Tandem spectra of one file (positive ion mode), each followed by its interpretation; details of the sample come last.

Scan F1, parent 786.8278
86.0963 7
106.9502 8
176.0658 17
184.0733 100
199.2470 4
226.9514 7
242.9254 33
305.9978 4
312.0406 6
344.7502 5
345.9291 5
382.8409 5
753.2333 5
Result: Reads as salt cluster ion (C11H7O18F6Na9K+). A better scan would help confirm this. Observed at 275 s.

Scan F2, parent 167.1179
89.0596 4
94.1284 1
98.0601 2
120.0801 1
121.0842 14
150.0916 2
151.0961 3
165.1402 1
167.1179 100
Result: Ion formula probably C9H15N2O+. Observed at 244 s.

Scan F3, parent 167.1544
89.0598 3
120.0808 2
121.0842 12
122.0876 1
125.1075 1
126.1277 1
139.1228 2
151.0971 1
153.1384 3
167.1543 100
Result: Ion formula probably C10H19N2+. Observed at 288 s.

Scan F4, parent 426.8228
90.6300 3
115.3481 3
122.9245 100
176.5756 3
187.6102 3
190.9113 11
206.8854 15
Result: Reads as inorganic or metal-containing ion. Observed at 283 s.

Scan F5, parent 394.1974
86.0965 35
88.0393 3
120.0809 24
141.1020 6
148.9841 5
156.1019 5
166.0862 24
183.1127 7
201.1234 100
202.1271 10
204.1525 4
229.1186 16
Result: [M+H]+ of C19H27N3O6; a weak lead is Asp-Ile-Phe, CCC(C)C(NC(=O)C(N)CC(=O)O)C(=O)NC(Cc1ccccc1)C(=O)O or something close to it. Observed at 295 s.
Chance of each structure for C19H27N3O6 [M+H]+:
  Asp-Ile-Phe, CCC(C)C(NC(=O)C(N)CC(=O)O)C(=O)NC(Cc1ccccc1)C(=O)O (52%)
  Asp-Leu-Phe, CC(C)CC(NC(=O)C(N)CC(=O)O)C(=O)NC(Cc1ccccc1)C(=O)O (7%)
  other (41%)
Annotated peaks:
  m/z 229.1186 C10H17N2O4+
  m/z 201.1234 C9H17N2O3+
  m/z 183.1127 C9H15N2O2+
  m/z 166.0862 C9H12NO2+
  m/z 156.1019 C8H14NO2+
  m/z 141.1020 C7H13N2O+
  m/z 120.0809 C8H10N+
  m/z 86.0965 C5H12N+

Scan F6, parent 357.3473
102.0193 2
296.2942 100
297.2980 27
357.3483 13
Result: C21H45N2O2+; most likely C21H44N2O2 as [M+H]+. No structure assigned. Observed at 248 s.
Chance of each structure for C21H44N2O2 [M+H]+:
  3-(hexadecanoylamino)-N,N-dimethylpropan-1-amine oxide, CCCCCCCCCCCCCCCC(=O)NCCC[N+](C)(C)[O-] (30%)
  N-[2-(2-hydroxyethylamino)ethyl]heptadecanamide, CCCCCCCCCCCCCCCCC(=O)NCCNCCO (13%)
  N-[3-(2-hydroxyethylamino)propyl]hexadecanamide, CCCCCCCCCCCCCCCC(=O)NCCCNCCO (10%)
  other (47%)
Annotated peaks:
  m/z 357.3483 precursor
  m/z 296.2942 C19H38NO+ loss of C2H7NO

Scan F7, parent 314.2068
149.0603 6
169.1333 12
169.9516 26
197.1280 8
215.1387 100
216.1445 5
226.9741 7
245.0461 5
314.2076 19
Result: [M+H]+ of C15H27N3O4; a weak lead is Val-Pro-Val, CC(C)C(N)C(=O)N1CCCC1C(=O)NC(C(=O)O)C(C)C or something close to it. Observed at 298 s.
Chance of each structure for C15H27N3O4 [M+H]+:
  Val-Pro-Val, CC(C)C(N)C(=O)N1CCCC1C(=O)NC(C(=O)O)C(C)C (68%)
  other (32%)
Annotated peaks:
  m/z 314.2076 precursor
  m/z 215.1387 C10H19N2O3+ loss of C5H9NO
  m/z 197.1280 C10H17N2O2+
  m/z 169.1333 C9H17N2O+
  m/z 149.0603 C9H9O2+

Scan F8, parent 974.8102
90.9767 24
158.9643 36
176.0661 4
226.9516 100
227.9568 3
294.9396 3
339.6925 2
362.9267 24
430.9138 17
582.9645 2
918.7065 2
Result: Reads as salt cluster ion (C14H10O24F6Na13+). Observed at 271 s.

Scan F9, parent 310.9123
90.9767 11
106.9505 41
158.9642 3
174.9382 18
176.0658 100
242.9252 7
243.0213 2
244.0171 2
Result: Reads as inorganic or metal-containing ion. Observed at 276 s.

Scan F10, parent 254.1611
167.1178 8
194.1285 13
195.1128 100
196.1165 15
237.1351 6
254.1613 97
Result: [M+H]+ of C11H19N5O2; a weak lead is Verpacamide A, NC(N)=NCCCC1NC(=O)C2CCCN2C1=O or something close to it. Class: Carboxylic acids and derivatives. Observed at 266 s.
Chance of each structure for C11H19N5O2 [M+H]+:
  Verpacamide A, NC(N)=NCCCC1NC(=O)C2CCCN2C1=O (59%)
  other (41%)
Annotated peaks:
  m/z 254.1613 precursor
  m/z 237.1351 C11H17N4O2+ loss of NH3
  m/z 195.1128 C10H15N2O2+ loss of CH5N3
  m/z 194.1285 C10H16N3O+ loss of CH4N2O
  m/z 167.1178 C9H15N2O+ loss of C2H5N3O

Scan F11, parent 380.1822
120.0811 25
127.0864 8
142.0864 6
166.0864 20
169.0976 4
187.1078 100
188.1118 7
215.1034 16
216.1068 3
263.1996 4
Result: Likely Asp-Val-Phe, CC(C)C(NC(=O)C(N)CC(=O)O)C(=O)NC(Cc1ccccc1)C(=O)O or a close isomer (C18H25N3O6, [M+H]+). Observed at 301 s.
Chance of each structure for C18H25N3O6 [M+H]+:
  Asp-Val-Phe, CC(C)C(NC(=O)C(N)CC(=O)O)C(=O)NC(Cc1ccccc1)C(=O)O (71%)
  other (29%)
Annotated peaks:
  m/z 215.1034 C9H15N2O4+
  m/z 187.1078 C8H15N2O3+
  m/z 166.0864 C9H12NO2+
  m/z 142.0864 C7H12NO2+
  m/z 127.0864 C6H11N2O+
  m/z 120.0811 C8H10N+

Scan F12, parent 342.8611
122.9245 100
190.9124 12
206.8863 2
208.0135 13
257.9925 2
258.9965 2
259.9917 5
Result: Reads as inorganic or metal-containing ion. Observed at 278 s.

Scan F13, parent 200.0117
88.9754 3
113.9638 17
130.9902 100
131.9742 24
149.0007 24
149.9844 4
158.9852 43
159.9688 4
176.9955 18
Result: Reads as iron adduct ion (FeC5H10N3O2+). Observed at 252 s.

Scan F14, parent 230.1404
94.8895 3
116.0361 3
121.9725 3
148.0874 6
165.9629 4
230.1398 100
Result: Ion formula probably C12H16N5+. A better scan would help confirm this. Observed at 235 s.

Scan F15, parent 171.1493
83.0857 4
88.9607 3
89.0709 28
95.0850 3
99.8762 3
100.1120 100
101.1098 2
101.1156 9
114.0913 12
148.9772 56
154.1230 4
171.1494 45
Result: C9H19N2O+; most likely C9H18N2O as [M+H]+. No structure assigned. Observed at 242 s.
Chance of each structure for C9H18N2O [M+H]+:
  2-amino-N-cyclohexylpropanamide, CC(N)C(=O)NC1CCCCC1 (12%)
  1-Cyclohexyl-3-ethylurea, CCNC(=O)NC1CCCCC1 (11%)
  other (77%)
Annotated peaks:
  m/z 171.1494 precursor
  m/z 154.1230 C9H16NO+ loss of NH3
  m/z 114.0913 C6H12NO+ loss of C3H7N
  m/z 100.1120 C6H14N+ loss of C3H5NO
  m/z 89.0709 C3H9N2O+ loss of C6H10

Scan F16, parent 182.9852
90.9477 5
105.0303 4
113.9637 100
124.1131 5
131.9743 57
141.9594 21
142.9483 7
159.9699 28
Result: Reads as inorganic or metal-containing ion. Observed at 294 s.

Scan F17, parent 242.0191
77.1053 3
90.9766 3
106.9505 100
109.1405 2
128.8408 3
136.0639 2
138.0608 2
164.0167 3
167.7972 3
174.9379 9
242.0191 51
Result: Reads as inorganic or metal-containing ion. Observed at 277 s.

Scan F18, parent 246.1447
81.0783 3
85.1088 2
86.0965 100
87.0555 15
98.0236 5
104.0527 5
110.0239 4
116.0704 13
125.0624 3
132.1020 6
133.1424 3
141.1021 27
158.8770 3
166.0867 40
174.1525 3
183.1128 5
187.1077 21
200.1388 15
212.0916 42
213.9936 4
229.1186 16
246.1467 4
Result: C10H20N3O4+; most likely C10H19N3O4 as [M+H]+. No structure assigned. Observed at 301 s.
Chance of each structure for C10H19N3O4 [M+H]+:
  Asn-Leu, CC(C)CC(NC(=O)C(N)CC(N)=O)C(=O)O (17%)
  Asparaginyl-Isoleucine, CCC(C)C(NC(=O)C(N)CC(N)=O)C(=O)O (9%)
  other (74%)
Annotated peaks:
  m/z 246.1467 precursor
  m/z 229.1186 C10H17N2O4+ loss of NH3
  m/z 200.1388 C9H18N3O2+ loss of CH2O2
  m/z 187.1077 C8H15N2O3+ loss of C2H5NO
  m/z 183.1128 C9H15N2O2+ loss of CH5NO2
  m/z 166.0867 C9H12NO2+ loss of CH8N2O2
  m/z 141.1021 C7H13N2O+
  m/z 132.1020 C6H14NO2+
  m/z 116.0704 C5H10NO2+
  m/z 98.0236 C4H4NO2+
  m/z 87.0555 C3H7N2O+
  m/z 86.0965 C5H12N+

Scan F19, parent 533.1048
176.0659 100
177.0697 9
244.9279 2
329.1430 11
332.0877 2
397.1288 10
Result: Formula candidates: C15H27N4O13P2+, score 0.31. Observed at 269 s.

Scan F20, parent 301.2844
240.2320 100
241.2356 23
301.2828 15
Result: C17H37N2O2+; most likely C17H36N2O2 as [M+H]+. No structure assigned. Observed at 255 s.
Chance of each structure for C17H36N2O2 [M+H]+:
  lauramidopropyl dimethylamine oxide, CCCCCCCCCCCC(=O)NCCC[N+](C)(C)[O-] (42%)
  N-[2-(2-hydroxyethylamino)ethyl]tridecanamide, CCCCCCCCCCCCC(=O)NCCNCCO (8%)
  N-[3-(2-hydroxyethylamino)propyl]dodecanamide, CCCCCCCCCCCC(=O)NCCCNCCO (7%)
  other (43%)
Annotated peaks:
  m/z 301.2828 precursor
  m/z 240.2320 C15H30NO+ loss of C2H7NO

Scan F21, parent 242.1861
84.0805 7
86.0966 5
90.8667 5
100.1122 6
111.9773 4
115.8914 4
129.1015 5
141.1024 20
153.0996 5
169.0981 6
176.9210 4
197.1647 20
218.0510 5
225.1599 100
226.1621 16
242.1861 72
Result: C12H24N3O2+; most likely C12H23N3O2 as [M+H]+. No structure assigned. Observed at 263 s.
Chance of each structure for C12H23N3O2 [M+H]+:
  3-(4-aminobutyl)-6-(2-methylpropyl)piperazine-2,5-dione, CC(C)CC1NC(=O)C(CCCCN)NC1=O (40%)
  3-(4-aminobutyl)-6-[(2S)-butan-2-yl]piperazine-2,5-dione, CCC(C)C1NC(=O)C(CCCCN)NC1=O (in silico) (10%)
  other (50%)
Annotated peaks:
  m/z 242.1861 precursor
  m/z 225.1599 C12H21N2O2+ loss of NH3
  m/z 197.1647 C11H21N2O+ loss of CH3NO
  m/z 169.0981 C8H13N2O2+ loss of C4H11N
  m/z 141.1024 C7H13N2O+
  m/z 129.1015 C6H13N2O+
  m/z 100.1122 C6H14N+
  m/z 86.0966 C5H12N+
  m/z 84.0805 C5H10N+

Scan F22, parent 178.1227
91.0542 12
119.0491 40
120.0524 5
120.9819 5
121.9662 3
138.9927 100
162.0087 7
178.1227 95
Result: Ion formula probably C11H16NO+. Observed at 254 s.

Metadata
Organism: Homo sapiens
Mass spectrometer: Q Exactive
Preparation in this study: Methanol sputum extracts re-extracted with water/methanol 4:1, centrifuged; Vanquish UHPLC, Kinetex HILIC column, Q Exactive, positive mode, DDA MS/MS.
This injection: extract: methanol, then water/methanol 4:1; material: sputum; clinical group: cystic fibrosis; method: HILIC positive DDA Q Exactive; treatment: tobramycin; aspergillus reads: absent
Title: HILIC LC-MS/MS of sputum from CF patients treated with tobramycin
Tags: Cystic fibrosis, HILIC, Sputum
